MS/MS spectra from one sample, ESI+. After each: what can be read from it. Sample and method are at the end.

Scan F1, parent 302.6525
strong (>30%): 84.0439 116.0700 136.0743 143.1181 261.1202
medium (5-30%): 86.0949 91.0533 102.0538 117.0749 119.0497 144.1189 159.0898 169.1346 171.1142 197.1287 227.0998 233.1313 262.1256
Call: Fragments with one fitting formula: 102.0538 C4H8NO2+, 84.0439 C4H6NO+. No formula scored well. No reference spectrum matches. Eluted at 2.4 min.

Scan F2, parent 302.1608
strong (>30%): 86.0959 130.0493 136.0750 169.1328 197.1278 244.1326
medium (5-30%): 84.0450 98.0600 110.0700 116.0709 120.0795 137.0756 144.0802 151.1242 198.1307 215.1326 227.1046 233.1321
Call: Fragments with one fitting formula: 144.0802 C10H10N+, 130.0493 C5H8NO3+, 116.0709 C5H10NO2+, 86.0959 C5H12N+, 84.0450 C4H6NO+. No formula scored well. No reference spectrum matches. Eluted at 2.3 min.

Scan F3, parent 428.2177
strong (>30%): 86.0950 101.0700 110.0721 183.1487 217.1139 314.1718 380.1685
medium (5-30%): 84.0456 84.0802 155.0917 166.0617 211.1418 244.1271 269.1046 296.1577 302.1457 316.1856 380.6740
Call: Fragments with one fitting formula: 101.0700 C4H9N2O+, 86.0950 C5H12N+, 84.0802 C5H10N+. No formula scored well. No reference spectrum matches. Eluted at 2.3 min.

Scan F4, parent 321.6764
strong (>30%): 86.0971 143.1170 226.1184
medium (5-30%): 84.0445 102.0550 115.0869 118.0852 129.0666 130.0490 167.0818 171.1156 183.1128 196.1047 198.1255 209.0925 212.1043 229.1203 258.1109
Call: Fragments with one fitting formula: 118.0852 C5H12NO2+, 115.0869 C5H11N2O+, 102.0550 C4H8NO2+, 86.0971 C5H12N+, 84.0445 C4H6NO+. No formula scored well. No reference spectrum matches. Eluted at 2.4 min.

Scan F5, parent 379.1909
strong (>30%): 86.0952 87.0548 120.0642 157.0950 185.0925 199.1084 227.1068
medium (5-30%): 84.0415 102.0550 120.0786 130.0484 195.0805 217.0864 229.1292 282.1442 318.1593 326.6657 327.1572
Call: Fragments with one fitting formula: 120.0642 C4H10NO3+, 102.0550 C4H8NO2+, 87.0548 C3H7N2O+, 86.0952 C5H12N+. No formula scored well. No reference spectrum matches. Eluted at 2.3 min.

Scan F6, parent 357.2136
strong (>30%): 84.0442 [C4H6NO+] 86.0960 [C5H12N+] 129.1018 [C6H13N2O+] 148.0598 [C5H10NO4+] 226.1186 [C10H16N3O3+ (loss of C6H13NO2)]
medium (5-30%): 84.0807 [C5H10N+] 101.1068 [C5H13N2+] 102.0528 115.0858 [C5H11N2O+] 130.0501 [C5H8NO3+] 198.1224 [C9H16N3O2+ (loss of C7H13NO3)] 213.1478 [C12H21O3+ (loss of C4H8N4O2)] 227.1422 228.1707 [C11H22N3O2+ (loss of C5H7NO3)] 261.1433 [C11H21N2O5+ (loss of C5H8N2)] 322.1814 339.2034 [C16H27N4O4+ (loss of H2O)] 342.2519
Call: Likely formula C16H28N4O5 ([M+H]+, ion C16H29N4O5+). Eluted at 2.3 min.

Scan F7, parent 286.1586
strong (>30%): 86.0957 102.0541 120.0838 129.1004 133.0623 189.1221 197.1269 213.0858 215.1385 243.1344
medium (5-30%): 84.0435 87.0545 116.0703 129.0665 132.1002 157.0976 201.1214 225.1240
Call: Fragments with one fitting formula: 116.0703 C5H10NO2+, 102.0541 C4H8NO2+, 87.0545 C3H7N2O+, 86.0957 C5H12N+. No formula scored well. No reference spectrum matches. Eluted at 2.3 min.

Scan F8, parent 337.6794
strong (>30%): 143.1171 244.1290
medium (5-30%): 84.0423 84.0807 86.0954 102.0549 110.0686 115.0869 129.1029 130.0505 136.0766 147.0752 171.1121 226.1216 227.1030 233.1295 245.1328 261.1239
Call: Fragments with one fitting formula: 129.1029 C6H13N2O+, 115.0869 C5H11N2O+, 102.0549 C4H8NO2+, 86.0954 C5H12N+, 84.0807 C5H10N+. No formula scored well. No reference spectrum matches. Eluted at 2.4 min.

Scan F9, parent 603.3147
strong (>30%): 244.1295 [C10H18N3O4+] 603.3160 [C29H43N6O8+ precursor]
medium (5-30%): 130.0496 [C5H8NO3+] 136.0744 [C8H10NO+] 147.0735 169.1337 [C9H17N2O+] 171.0760 [C7H11N2O3+] 181.0620 197.1270 [C10H17N2O2+] 217.1195 [C10H13N6+] 227.1000 233.1279 [C13H17N2O2+] 245.1328 314.1740 [C19H24NO3+] 359.1922 [C15H27N4O6+] 407.1898 433.2061 504.2409 [C24H34N5O7+ (loss of C5H9NO)]
Call: Likely formula C29H42N6O8 ([M+H]+, ion C29H43N6O8+). A better scan would help confirm this. Eluted at 2.3 min.
Chance of each structure for C29H42N6O8 [M+H]+: 0.28 CC(C)C(N)C(=O)N1CCCC1C(=O)NC(Cc1ccc(O)cc1)C(=O)N1CCCC1C(=O)NC(CCC(N)=O)C(=O)O | 0.03 CC(C)C(NC(=O)C1CCCN1)C(=O)NC(Cc1ccc(O)cc1)C(=O)NC(CCC(N)=O)C(=O)N1CCCC1C(=O)O (in silico) | 0.69 something else

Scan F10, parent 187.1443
strong (>30%): 84.0803 [C5H10N+ (loss of C4H9NO2)] 86.0962 [C5H12N+ (loss of C4H7NO2)]
medium (5-30%): 87.0995 129.1022 [C6H13N2O+ (loss of C3H6O)]
weak (<5%): 101.1092 132.1031 147.1133 156.1308 180.1414
Call: Likely formula C9H18N2O2 ([M+H]+, ion C9H19N2O2+). Class: Carboxylic acids and derivatives. Eluted at 2.3 min.

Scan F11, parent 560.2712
strong (>30%): 141.1017 [C7H13N2O+] 245.1125 [C10H17N2O5+] 560.2704 [C27H38N5O8+ precursor]
medium (5-30%): 120.0799 [C8H10N+] 169.0962 [C8H13N2O2+] 217.1337 [C13H17N2O+] 246.1175 316.1677 [C22H22NO+] 317.1652 392.1806 [C19H26N3O6+ (loss of C8H12N2O2)] 393.1840 401.2014 [C17H29N4O7+ (loss of C10H9NO)] 489.2359
weak (<5%): 121.0810 127.0870 270.1082 413.2201 490.2386
Call: [M+H]+ of C27H37N5O8; probably CC(N)C(=O)N1CCCC1C(=O)NC(Cc1ccccc1)C(=O)N1CCCC1C(=O)NC(CCC(=O)O)C(=O)O or a near isomer. Eluted at 2.4 min.
Chance of each structure for C27H37N5O8 [M+H]+: 0.77 CC(N)C(=O)N1CCCC1C(=O)NC(Cc1ccccc1)C(=O)N1CCCC1C(=O)NC(CCC(=O)O)C(=O)O | 0.23 something else

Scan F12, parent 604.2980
strong (>30%): 489.2340 [C24H33N4O7+ (loss of C5H9NO2)] 604.2980 [C29H42N5O9+ precursor]
medium (5-30%): 116.0699 [C5H10NO2+] 136.0755 [C8H10NO+] 169.1333 [C9H17N2O+] 197.1282 [C10H17N2O2+] 227.1027 [C10H15N2O4+] 233.1285 [C13H17N2O2+] 261.1234 [C14H17N2O3+] 326.1707 [C15H24N3O5+] 360.1917 [C19H26N3O4+] 441.2336 [C20H33N4O7+ (loss of C9H9NO2)] 490.2374
weak (<5%): 229.1181 [C10H17N2O4+] 245.1133 [C10H17N2O5+] 344.1808 [C15H26N3O6+] 361.1943 461.2398
Call: [M+H]+ of C29H41N5O9; probably beta-casochemotide-1, CC(C)C(NC(=O)C1CCCN1C(=O)C(N)Cc1ccc(O)cc1)C(=O)NC(CCC(=O)O)C(=O)N1CCCC1C(=O)O or a near isomer. Class: Polypeptides. Eluted at 2.4 min.
Chance of each structure for C29H41N5O9 [M+H]+: 0.78 beta-casochemotide-1, CC(C)C(NC(=O)C1CCCN1C(=O)C(N)Cc1ccc(O)cc1)C(=O)NC(CCC(=O)O)C(=O)N1CCCC1C(=O)O | 0.22 something else

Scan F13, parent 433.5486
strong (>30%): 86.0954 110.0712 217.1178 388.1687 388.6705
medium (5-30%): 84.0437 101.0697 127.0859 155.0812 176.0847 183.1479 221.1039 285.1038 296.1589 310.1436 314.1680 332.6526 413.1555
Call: Fragments with one fitting formula: 101.0697 C4H9N2O+, 86.0954 C5H12N+, 84.0437 C4H6NO+. No formula scored well. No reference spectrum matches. Eluted at 2.2 min.

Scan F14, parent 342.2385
strong (>30%): 86.0962 [C5H12N+] 183.1496 [C10H19N2O+ (loss of C7H13NO3)] 213.0874 [C9H13N2O4+ (loss of C8H19N)] 215.1390 [C10H19N2O3+ (loss of C7H13NO)] 229.1530 [C11H21N2O3+ (loss of C6H11NO)] 230.1137 [C9H16N3O4+ (loss of C8H16)] 243.1344 [C11H19N2O4+ (loss of C6H13N)]
medium (5-30%): 87.0553 [C3H7N2O+] 102.0548 [C4H8NO2+] 133.0605 [C4H9N2O3+] 185.1629 [C10H21N2O+ (loss of C7H11NO3)] 197.1277 [C10H17N2O2+ (loss of C7H15NO2)] 211.1437 [C11H19N2O2+ (loss of C6H13NO2)] 213.1613 214.0917 214.1503 244.1377 342.2381 [C17H32N3O4+ precursor]
Call: [M+H]+ of C17H31N3O4; probably diprotin A, CCC(C)C(N)C(=O)N1CCCC1C(=O)NC(C(=O)O)C(C)CC or a near isomer. Eluted at 2.5 min.

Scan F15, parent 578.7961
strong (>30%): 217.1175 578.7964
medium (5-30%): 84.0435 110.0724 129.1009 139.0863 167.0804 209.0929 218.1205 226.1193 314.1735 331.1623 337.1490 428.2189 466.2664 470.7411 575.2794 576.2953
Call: No formula scored well. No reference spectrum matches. Eluted at 2.3 min.

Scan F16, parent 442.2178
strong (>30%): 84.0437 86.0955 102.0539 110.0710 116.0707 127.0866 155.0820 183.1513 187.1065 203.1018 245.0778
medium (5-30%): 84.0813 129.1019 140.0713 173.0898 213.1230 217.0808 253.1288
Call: Fragments with one fitting formula: 140.0713 C7H10NO2+, 116.0707 C5H10NO2+, 102.0539 C4H8NO2+, 86.0955 C5H12N+, 84.0813 C5H10N+, 84.0437 C4H6NO+. Candidate ion formulas, none certain: C20H32N3O8+ (score 0.15, explains 91%). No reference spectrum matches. Eluted at 2.4 min.

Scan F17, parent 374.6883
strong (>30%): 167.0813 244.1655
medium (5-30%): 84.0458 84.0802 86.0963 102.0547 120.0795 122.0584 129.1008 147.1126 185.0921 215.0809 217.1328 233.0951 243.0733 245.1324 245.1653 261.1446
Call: Fragments with one fitting formula: 102.0547 C4H8NO2+, 86.0963 C5H12N+, 84.0802 C5H10N+. No formula scored well. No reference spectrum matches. Eluted at 2.4 min.

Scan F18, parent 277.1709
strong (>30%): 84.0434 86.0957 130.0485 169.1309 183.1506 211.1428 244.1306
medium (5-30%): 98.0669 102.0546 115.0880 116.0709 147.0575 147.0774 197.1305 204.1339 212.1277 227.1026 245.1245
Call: Fragments with one fitting formula: 116.0709 C5H10NO2+, 102.0546 C4H8NO2+, 86.0957 C5H12N+. No formula scored well. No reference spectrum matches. Eluted at 2.4 min.

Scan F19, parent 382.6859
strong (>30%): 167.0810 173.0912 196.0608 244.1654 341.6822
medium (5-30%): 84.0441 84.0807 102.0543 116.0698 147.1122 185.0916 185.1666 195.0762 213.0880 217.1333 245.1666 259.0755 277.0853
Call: Fragments with one fitting formula: 116.0698 C5H10NO2+, 102.0543 C4H8NO2+, 84.0807 C5H10N+, 84.0441 C4H6NO+. No formula scored well. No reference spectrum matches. Eluted at 2.2 min.

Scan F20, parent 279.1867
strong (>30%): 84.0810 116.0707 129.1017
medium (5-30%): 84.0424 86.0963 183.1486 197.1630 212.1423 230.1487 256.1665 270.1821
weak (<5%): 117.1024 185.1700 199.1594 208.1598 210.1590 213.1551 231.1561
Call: Best ion formula, uncertain: C19H23N2+. A better scan would help confirm this. Much of the strong signal is not assigned to this ion. Eluted at 2.2 min.

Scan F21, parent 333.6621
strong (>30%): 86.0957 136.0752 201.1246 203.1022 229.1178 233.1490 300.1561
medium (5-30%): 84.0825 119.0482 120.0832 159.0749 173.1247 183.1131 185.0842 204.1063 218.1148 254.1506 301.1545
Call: Fragments with one fitting formula: 86.0957 C5H12N+. No formula scored well. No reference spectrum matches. Eluted at 2.3 min.

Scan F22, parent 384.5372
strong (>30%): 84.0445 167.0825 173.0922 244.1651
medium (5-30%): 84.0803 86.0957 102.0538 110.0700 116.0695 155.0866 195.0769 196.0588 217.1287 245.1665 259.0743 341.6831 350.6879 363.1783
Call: Fragments with one fitting formula: 116.0695 C5H10NO2+, 102.0538 C4H8NO2+, 86.0957 C5H12N+, 84.0803 C5H10N+, 84.0445 C4H6NO+. No formula scored well. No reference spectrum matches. Eluted at 2.2 min.

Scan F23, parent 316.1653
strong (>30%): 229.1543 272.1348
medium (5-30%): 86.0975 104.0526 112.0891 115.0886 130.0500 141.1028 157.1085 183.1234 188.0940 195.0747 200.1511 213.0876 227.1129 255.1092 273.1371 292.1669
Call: Fragments with one fitting formula: 141.1028 C7H13N2O+, 130.0500 C5H8NO3+. No formula scored well. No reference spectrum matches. Eluted at 2.3 min.

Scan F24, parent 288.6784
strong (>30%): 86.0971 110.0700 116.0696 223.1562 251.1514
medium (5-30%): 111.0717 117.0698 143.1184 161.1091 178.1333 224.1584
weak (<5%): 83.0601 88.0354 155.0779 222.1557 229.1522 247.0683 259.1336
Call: Fragments with one fitting formula: 86.0971 C5H12N+. No formula scored well. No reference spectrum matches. Eluted at 2.5 min.

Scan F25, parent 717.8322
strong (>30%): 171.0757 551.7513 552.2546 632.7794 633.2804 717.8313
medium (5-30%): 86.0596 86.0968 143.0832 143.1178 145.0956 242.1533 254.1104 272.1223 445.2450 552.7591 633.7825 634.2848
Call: Fragments with one fitting formula: 145.0956 C6H13N2O2+, 86.0968 C5H12N+, 86.0596 C4H8NO+. No formula scored well. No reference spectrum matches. Eluted at 2.2 min.

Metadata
Organism listed for the study: Homo sapiens
Instrument: maXis
This injection: medium: brain heart infusion broth; material: culture supernatant; method: C18 reverse phase, positive ESI, maXis Impact HD; setting: aerobic; strain: Actinomyces sp. F0332; extract: SPE, 100% methanol elution
Title: HMP cultures full set
Keywords: bacteria, cultures, gut
